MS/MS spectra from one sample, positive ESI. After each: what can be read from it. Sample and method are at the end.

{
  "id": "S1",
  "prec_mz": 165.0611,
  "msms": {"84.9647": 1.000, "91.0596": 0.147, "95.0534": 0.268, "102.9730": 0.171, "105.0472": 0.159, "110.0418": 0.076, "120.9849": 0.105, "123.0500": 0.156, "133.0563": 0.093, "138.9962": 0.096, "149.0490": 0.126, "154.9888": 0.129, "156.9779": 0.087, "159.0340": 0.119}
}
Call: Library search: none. No formula scored well. Mass differences fit C2H2O to 123.0500, C2H2O3 to 91.0596. RT = 0.6 min

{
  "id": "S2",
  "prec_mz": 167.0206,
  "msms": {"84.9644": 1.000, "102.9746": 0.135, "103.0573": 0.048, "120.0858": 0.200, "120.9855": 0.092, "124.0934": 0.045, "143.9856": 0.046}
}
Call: Likely inorganic or metal-containing ion. RT = 1.4 min

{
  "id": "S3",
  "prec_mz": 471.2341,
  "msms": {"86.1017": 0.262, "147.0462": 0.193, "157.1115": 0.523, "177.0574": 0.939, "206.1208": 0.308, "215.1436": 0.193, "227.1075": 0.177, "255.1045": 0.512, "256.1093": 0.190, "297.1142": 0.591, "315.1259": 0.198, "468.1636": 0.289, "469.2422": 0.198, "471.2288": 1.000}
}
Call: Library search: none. No formula scored well. RT = 3.7 min

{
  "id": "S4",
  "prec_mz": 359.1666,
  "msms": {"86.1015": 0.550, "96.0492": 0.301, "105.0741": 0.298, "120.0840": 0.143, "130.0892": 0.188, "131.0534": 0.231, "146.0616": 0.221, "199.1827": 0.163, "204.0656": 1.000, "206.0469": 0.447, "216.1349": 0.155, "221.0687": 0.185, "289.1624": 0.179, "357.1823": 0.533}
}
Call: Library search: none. No formula scored well. RT = 3.8 min

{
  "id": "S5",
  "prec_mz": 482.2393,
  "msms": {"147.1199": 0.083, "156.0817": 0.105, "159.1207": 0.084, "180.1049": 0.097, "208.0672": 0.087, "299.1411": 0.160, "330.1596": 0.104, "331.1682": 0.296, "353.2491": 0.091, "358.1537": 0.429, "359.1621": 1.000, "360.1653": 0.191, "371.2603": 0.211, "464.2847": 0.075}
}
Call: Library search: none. No formula scored well. RT = 4.8 min

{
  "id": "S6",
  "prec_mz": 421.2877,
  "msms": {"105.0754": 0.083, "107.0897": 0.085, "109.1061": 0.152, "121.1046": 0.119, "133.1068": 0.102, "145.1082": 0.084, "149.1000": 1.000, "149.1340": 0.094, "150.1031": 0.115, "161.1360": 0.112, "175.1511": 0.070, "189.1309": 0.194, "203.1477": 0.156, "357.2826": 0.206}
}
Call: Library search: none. No formula scored well. RT = 6.3 min

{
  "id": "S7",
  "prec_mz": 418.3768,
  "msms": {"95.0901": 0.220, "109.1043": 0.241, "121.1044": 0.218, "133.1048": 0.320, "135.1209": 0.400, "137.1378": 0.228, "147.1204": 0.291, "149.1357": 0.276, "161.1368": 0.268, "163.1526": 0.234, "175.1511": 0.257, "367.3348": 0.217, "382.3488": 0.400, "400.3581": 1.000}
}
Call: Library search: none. No formula scored well. RT = 8.1 min

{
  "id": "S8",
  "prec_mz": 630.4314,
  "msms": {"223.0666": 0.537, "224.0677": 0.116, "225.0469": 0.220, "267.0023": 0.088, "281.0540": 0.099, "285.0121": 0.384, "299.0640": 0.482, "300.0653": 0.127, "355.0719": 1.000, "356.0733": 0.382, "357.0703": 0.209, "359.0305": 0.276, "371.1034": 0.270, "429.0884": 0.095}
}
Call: Likely siloxane background ion. RT = 9.0 min

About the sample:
Organism or sample type: Mus musculus
Instrument: impact
Latitude and longitude as deposited: 32.84 N, 117.26 W
Extract: 50% methanol
Time: day 35 post-infection
Infection phase: post
Method: LC-MS C18 positive ESI, maXis Impact
Health: Chagas disease (infected)
Treatment: Trypanosoma cruzi infection (CL+Luc)
Material: feces
